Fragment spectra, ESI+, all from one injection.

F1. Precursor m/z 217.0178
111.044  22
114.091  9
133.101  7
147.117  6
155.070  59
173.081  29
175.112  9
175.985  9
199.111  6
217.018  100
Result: Low-mass fragments fit 111.044 C6H7O2+. Retention 5108 s.

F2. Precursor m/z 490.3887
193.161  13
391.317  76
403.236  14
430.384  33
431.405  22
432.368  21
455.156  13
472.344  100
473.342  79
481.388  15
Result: Best ion formula, uncertain: C30H52NO4+. Much of the strong signal is not assigned to this ion. Retention 5117 s.

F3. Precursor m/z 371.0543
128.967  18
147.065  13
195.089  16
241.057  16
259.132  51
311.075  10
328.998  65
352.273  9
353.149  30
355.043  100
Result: Likely metal adduct ion. This scan alone may not settle the call. Confidence 0.74. Retention 5118 s.

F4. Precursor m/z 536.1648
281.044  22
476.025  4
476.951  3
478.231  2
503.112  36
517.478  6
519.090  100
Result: Likely siloxane background ion. This scan alone may not settle the call. Confidence 0.93. Retention 5124 s.

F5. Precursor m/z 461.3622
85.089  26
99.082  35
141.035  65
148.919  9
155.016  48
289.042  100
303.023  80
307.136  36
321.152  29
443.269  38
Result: Best ion formula, uncertain: C29H49O4+. This scan alone may not settle the call. Much of the strong signal is not assigned to this ion. Retention 5130 s.

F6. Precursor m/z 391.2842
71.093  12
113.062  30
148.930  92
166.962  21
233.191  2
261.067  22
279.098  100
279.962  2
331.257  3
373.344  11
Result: Best ion formula, uncertain: C24H39O4+. This scan alone may not settle the call. Much of the strong signal is not assigned to this ion. Retention 5131 s.

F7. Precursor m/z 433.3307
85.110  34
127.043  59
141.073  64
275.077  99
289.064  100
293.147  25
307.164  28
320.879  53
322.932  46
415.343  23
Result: Best ion formula, uncertain: C27H45O4+. This ion alone may not settle the call. Much of the strong signal is not assigned to this ion. Retention 5132 s.

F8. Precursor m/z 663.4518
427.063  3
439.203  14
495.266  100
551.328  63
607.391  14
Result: Likely Tris(2,4-di-tert-butylphenyl)phosphate, CC(C)(C)c1ccc(OP(=O)(Oc2ccc(C(C)(C)C)cc2C(C)(C)C)Oc2ccc(C(C)(C)C)cc2C(C)(C)C)c(C(C)(C)C)c1 (C42H63O4P, [M+H]+). Class: Organic phosphoric acids and derivatives. Confidence 0.80. Retention 5135 s.
Structure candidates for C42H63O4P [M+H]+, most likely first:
Tris(2,4-di-tert-butylphenyl)phosphate, CC(C)(C)c1ccc(OP(=O)(Oc2ccc(C(C)(C)C)cc2C(C)(C)C)Oc2ccc(C(C)(C)C)cc2C(C)(C)C)c(C(C)(C)C)c1: 80%
tris(3,5-ditert-butylphenyl) phosphate, CC(C)(C)c1cc(OP(=O)(Oc2cc(C(C)(C)C)cc(C(C)(C)C)c2)Oc2cc(C(C)(C)C)cc(C(C)(C)C)c2)cc(C(C)(C)C)c1: 4%
none of these: 16%
Assigned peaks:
m/z 607.391 C38H56O4P+
m/z 551.328 C34H48O4P+
m/z 495.266 C30H40O4P+
m/z 439.203 C26H32O4P+

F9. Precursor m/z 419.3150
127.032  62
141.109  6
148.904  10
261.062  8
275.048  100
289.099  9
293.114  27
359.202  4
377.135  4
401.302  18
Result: Best ion formula, uncertain: C26H43O4+. Much of the strong signal is not assigned to this ion. Retention 5138 s.

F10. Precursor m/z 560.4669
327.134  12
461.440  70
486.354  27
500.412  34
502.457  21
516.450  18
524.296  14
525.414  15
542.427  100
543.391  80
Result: Best ion formula, uncertain: C35H62NO4+. This scan alone may not settle the call. Retention 5140 s.

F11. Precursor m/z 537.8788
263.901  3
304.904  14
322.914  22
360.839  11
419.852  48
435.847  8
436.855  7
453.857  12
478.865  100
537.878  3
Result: Likely inorganic or metal-containing ion. Confidence 0.80. Retention 5143 s.

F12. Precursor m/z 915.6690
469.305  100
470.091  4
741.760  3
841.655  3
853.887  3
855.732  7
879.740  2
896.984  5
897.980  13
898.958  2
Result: Best ion formula, uncertain: C56H92NaO8+. This scan alone may not settle the call. Retention 5145 s.

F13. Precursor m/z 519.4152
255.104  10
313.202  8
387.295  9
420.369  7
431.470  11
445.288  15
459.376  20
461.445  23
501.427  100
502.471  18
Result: Best ion formula, uncertain: C31H55N2O4+. This scan alone may not settle the call. Much of the strong signal is not assigned to this ion. Retention 5160 s.

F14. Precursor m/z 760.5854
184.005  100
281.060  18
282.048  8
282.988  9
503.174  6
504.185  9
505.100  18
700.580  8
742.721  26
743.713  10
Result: Ion formula C42H83NO8P+; adduct and structure open. This scan alone may not settle the call. Much of the strong signal is not assigned to this ion. Retention 5165 s.

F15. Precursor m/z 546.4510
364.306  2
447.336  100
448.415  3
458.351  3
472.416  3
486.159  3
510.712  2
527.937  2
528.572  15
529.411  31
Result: Best ion formula, uncertain: C34H60NO4+. Confidence 0.75. Retention 5169 s.
Assigned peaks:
m/z 447.336 C27H45NO4+•

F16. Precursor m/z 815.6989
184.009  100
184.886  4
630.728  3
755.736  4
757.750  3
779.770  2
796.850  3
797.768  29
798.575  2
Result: Ion formula C47H96N2O6P+; adduct and structure open. This scan alone may not settle the call. Retention 5170 s.

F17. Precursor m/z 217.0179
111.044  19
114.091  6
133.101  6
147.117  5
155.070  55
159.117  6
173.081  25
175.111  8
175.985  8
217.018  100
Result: Low-mass fragments fit 111.044 C6H7O2+. Retention 5170 s.

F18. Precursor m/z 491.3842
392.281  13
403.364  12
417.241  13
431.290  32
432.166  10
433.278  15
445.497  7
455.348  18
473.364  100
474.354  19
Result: Best ion formula, uncertain: C29H51N2O4+. This scan alone may not settle the call. Much of the strong signal is not assigned to this ion. Retention 5178 s.

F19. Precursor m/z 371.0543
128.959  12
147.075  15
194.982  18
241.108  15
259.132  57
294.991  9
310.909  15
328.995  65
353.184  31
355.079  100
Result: Likely metal adduct ion. This scan alone may not settle the call. Confidence 0.74. Retention 5180 s.

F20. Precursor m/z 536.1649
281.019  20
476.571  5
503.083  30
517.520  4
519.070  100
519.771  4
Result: Likely siloxane background ion. This scan alone may not settle the call. Confidence 0.93. Retention 5185 s.

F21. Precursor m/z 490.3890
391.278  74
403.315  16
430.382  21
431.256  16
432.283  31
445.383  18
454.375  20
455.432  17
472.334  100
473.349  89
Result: Best ion formula, uncertain: C30H52NO4+. Retention 5188 s.

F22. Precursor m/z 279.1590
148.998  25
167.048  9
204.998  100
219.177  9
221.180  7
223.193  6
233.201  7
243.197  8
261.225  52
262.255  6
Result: Ion formula C16H23O4+; adduct and structure open. This scan alone may not settle the call. Much of the strong signal is not assigned to this ion. Retention 5189 s.

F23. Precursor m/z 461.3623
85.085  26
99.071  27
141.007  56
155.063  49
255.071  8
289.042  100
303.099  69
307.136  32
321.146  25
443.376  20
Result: Best ion formula, uncertain: C29H49O4+. This scan alone may not settle the call. Much of the strong signal is not assigned to this ion. Retention 5192 s.

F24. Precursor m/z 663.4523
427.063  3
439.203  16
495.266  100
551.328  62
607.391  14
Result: Likely Tris(2,4-di-tert-butylphenyl)phosphate, CC(C)(C)c1ccc(OP(=O)(Oc2ccc(C(C)(C)C)cc2C(C)(C)C)Oc2ccc(C(C)(C)C)cc2C(C)(C)C)c(C(C)(C)C)c1 (C42H63O4P, [M+H]+). Class: Organic phosphoric acids and derivatives. Confidence 0.80. Retention 5197 s.
Structure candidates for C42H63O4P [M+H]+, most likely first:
Tris(2,4-di-tert-butylphenyl)phosphate, CC(C)(C)c1ccc(OP(=O)(Oc2ccc(C(C)(C)C)cc2C(C)(C)C)Oc2ccc(C(C)(C)C)cc2C(C)(C)C)c(C(C)(C)C)c1: 80%
tris(3,5-ditert-butylphenyl) phosphate, CC(C)(C)c1cc(OP(=O)(Oc2cc(C(C)(C)C)cc(C(C)(C)C)c2)Oc2cc(C(C)(C)C)cc(C(C)(C)C)c2)cc(C(C)(C)C)c1: 4%
none of these: 16%
Assigned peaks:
m/z 607.391 C38H56O4P+
m/z 551.328 C34H48O4P+
m/z 495.266 C30H40O4P+
m/z 439.203 C26H32O4P+

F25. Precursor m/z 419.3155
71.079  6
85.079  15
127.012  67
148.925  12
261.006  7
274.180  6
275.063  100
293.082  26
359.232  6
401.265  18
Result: Best ion formula, uncertain: C26H43O4+. This scan alone may not settle the call. Much of the strong signal is not assigned to this ion. Retention 5199 s.

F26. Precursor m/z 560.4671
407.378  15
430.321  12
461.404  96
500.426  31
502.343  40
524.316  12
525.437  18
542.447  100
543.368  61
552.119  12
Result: Best ion formula, uncertain: C35H62NO4+. This scan alone may not settle the call. Retention 5202 s.

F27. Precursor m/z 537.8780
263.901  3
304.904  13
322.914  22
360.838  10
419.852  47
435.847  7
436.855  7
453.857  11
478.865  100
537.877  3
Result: Likely inorganic or metal-containing ion. Confidence 0.80. Retention 5203 s.

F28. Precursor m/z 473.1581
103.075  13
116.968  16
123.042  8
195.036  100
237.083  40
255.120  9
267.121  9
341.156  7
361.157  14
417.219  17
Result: Low-mass fragments fit 103.075 C5H11O2+. Retention 5213 s.

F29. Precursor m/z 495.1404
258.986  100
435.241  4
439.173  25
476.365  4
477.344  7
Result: Formula candidates: C25H28KO8+, score 0.30. Retention 5218 s.

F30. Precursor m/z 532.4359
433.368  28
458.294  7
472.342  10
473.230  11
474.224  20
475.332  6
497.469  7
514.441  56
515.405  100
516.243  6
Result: Best ion formula, uncertain: C33H58NO4+. Retention 5219 s.

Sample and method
Organism: Mus musculus
Mass spectrometer: LTQ Orbitrap Velos Pro
Time: 4 days
Material: lung
Method: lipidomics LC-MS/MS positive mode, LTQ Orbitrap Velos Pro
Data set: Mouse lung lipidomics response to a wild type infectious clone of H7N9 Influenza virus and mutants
